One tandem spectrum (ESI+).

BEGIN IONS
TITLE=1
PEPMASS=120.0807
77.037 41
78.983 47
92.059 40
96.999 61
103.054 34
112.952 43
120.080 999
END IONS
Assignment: Ion formula C8H10N+; adduct and structure open. Observed at 1.1 min.

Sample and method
Organism: Homo sapiens
Mass spectrometer: maXis
Study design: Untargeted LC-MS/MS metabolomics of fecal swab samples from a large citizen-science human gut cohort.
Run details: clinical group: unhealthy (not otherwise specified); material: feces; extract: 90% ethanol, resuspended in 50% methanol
Dataset: AmericanGut3K dataset
Repository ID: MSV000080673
